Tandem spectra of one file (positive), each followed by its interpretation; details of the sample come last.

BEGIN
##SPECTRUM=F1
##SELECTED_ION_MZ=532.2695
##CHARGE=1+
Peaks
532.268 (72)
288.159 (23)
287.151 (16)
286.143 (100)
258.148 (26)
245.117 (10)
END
Formula candidates: C32H38NO6+, score 0.70. If C32H38NO6+: fragment formulas: 288.159 C17H22NO3+, 286.143 C17H20NO3+, 258.148 C16H20NO2+, 245.117 C15H17O3+. Elutes at 370 s.

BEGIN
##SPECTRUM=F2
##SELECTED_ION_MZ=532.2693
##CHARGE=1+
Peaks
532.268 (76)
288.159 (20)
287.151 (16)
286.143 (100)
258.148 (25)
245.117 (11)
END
Formula candidates: C32H38NO6+, score 0.58. If C32H38NO6+: assigned ions: 288.159 C17H22NO3+, 286.143 C17H20NO3+, 258.148 C16H20NO2+, 245.117 C15H17O3+. Elutes at 371 s.

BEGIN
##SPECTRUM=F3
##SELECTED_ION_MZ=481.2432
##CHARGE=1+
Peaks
481.241 (5) (C25H37O9+ (precursor))
419.319 (4)
319.190 (20) (C19H27O4+ (C6H10O5 lost))
263.127 (75) (C15H19O4+)
245.117 (100) (C15H17O3+)
227.106 (9) (C15H15O2+)
217.122 (21) (C14H17O2+)
199.111 (12) (C14H15O+)
189.090 (3)
171.116 (18) (C13H15+)
143.085 (4) (C11H11+)
97.028 (4) (C5H5O2+)
85.029 (7) (C4H5O2+)
END
Ion formula probably C25H37O9+. Estimated probability 0.73. Elutes at 373 s.

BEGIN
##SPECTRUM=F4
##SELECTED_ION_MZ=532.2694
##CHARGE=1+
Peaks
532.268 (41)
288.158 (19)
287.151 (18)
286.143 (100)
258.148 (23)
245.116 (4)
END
Formula candidates: C32H38NO6+, score 0.66. If C32H38NO6+: fragments: 288.158 C17H22NO3+, 286.143 C17H20NO3+, 258.148 C16H20NO2+. Elutes at 374 s.

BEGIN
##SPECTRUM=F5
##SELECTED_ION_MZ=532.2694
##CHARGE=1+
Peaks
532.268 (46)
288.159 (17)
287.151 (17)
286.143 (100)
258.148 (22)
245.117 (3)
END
Formula candidates: C32H38NO6+, score 0.73. If right, neutral C32H37NO6, [M+H]+. If C32H38NO6+: assigned ions: 288.159 C17H22NO3+, 286.143 C17H20NO3+, 258.148 C16H20NO2+. Elutes at 375 s.

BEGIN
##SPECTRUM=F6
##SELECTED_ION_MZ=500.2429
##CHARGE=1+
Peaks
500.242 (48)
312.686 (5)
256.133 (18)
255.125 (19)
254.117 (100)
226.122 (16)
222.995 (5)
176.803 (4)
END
Formula candidates: C31H34NO5+, score 0.72. If right, neutral C31H33NO5, [M+H]+. If C31H34NO5+: assigned ions: 256.133 C16H18NO2+, 254.117 C16H16NO2+, 226.122 C15H16NO+. Elutes at 375 s.

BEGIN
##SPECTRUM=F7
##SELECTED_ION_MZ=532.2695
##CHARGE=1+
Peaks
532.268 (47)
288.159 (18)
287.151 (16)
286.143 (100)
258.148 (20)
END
Formula candidates: C32H38NO6+, score 0.73. If right, neutral C32H37NO6, [M+H]+. If C32H38NO6+: assigned ions: 288.159 C17H22NO3+, 286.143 C17H20NO3+, 258.148 C16H20NO2+. Elutes at 376 s.

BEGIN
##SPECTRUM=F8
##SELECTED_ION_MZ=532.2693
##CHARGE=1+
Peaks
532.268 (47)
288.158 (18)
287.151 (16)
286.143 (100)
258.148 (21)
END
Formula candidates: C32H38NO6+, score 0.70. If C32H38NO6+: fragment formulas: 288.158 C17H22NO3+, 286.143 C17H20NO3+, 258.148 C16H20NO2+. Elutes at 376 s.

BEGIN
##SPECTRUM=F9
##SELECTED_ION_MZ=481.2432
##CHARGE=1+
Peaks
401.724 (4)
363.742 (5)
337.689 (3)
319.190 (19) (C19H27O4+ (C6H10O5 lost))
263.127 (77) (C15H19O4+)
245.117 (100) (C15H17O3+)
227.107 (11) (C15H15O2+)
217.121 (31) (C14H17O2+)
199.111 (16) (C14H15O+)
189.091 (9) (C12H13O2+)
171.117 (21) (C13H15+)
145.101 (4) (C11H13+)
101.032 (3)
95.049 (3)
85.029 (9) (C4H5O2+)
END
Ion formula probably C25H37O9+. Estimated probability 0.73. Elutes at 377 s.

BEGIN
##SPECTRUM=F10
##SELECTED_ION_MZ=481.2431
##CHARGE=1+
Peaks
319.191 (16) (C19H27O4+ (C6H10O5 lost))
263.127 (68) (C15H19O4+)
245.116 (100) (C15H17O3+)
227.105 (10)
217.121 (27)
199.111 (17) (C14H15O+)
189.091 (7) (C12H13O2+)
171.117 (12) (C13H15+)
143.085 (8) (C11H11+)
85.029 (13) (C4H5O2+)
63.024 (4)
56.934 (4)
END
Ion formula probably C25H37O9+. Estimated probability 0.73. Elutes at 378 s.

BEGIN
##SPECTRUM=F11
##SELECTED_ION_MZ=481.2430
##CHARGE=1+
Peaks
319.191 (16) (C19H27O4+ (C6H10O5 lost))
263.127 (73) (C15H19O4+)
245.117 (100) (C15H17O3+)
227.107 (12) (C15H15O2+)
226.263 (4)
217.122 (29) (C14H17O2+)
199.112 (10) (C14H15O+)
189.090 (9) (C12H13O2+)
173.841 (4)
171.117 (16) (C13H15+)
171.081 (5) (C12H11O+)
168.819 (4)
148.880 (4)
143.086 (9) (C11H11+)
85.029 (8) (C4H5O2+)
53.961 (3)
END
Ion formula probably C25H37O9+. Estimated probability 0.73. Elutes at 379 s.

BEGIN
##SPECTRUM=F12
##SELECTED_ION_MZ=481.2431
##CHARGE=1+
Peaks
395.364 (7)
319.190 (15) (C19H27O4+ (C6H10O5 lost))
318.949 (6)
279.138 (5)
272.758 (7)
263.127 (77) (C15H19O4+)
245.116 (100) (C15H17O3+)
227.108 (12)
217.122 (23) (C14H17O2+)
215.259 (6)
199.112 (18) (C14H15O+)
189.091 (10) (C12H13O2+)
179.149 (6)
171.117 (23) (C13H15+)
161.946 (5)
143.086 (8) (C11H11+)
139.122 (7)
110.032 (6)
104.098 (5)
85.029 (6) (C4H5O2+)
END
Ion formula probably C25H37O9+. Estimated probability 0.73. Elutes at 380 s.

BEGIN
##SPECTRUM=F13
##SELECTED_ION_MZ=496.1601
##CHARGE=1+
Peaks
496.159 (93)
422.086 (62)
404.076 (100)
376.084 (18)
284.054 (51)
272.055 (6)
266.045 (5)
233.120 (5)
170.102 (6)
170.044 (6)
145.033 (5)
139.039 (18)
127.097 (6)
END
By mass alone: 139.039 C7H7O3+, 127.097 C5H11N4+. Elutes at 397 s.

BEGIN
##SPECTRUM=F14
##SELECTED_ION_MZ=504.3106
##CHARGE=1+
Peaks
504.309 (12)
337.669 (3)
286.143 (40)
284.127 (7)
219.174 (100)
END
Formula candidates: C32H42NO4+, score 0.77. If right, neutral C32H41NO4, [M+H]+. If C32H42NO4+: peaks explained: 286.143 C17H20NO3+, 284.127 C17H18NO3+, 219.174 C15H23O+. Elutes at 397 s.

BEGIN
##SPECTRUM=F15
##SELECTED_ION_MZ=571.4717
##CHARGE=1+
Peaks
571.471 (100) (C37H63O4+ (precursor))
261.221 (7) (C18H29O+)
179.122 (7)
161.133 (9) (C12H17+)
135.116 (17) (C10H15+)
133.101 (8) (C10H13+)
121.101 (23) (C9H13+)
119.086 (13) (C9H11+)
111.117 (20) (C8H15+)
109.101 (13) (C8H13+)
107.086 (9) (C8H11+)
105.070 (9) (C8H9+)
97.101 (38) (C7H13+)
95.086 (23) (C7H11+)
93.070 (25) (C7H9+)
83.086 (41) (C6H11+)
81.070 (18) (C6H9+)
79.055 (14) (C6H7+)
71.086 (14) (C5H11+)
69.071 (29) (C5H9+)
67.055 (16) (C5H7+)
58.922 (6)
57.071 (12) (C4H9+)
55.066 (5)
55.055 (20) (C4H7+)
END
Ion formula probably C37H63O4+. Elutes at 430 s.

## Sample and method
Sample origin: Neolitsea sericea
Mass spectrometer: Orbitrap Fusion
Material: stem
Setting: botanical garden, adult live plants
Data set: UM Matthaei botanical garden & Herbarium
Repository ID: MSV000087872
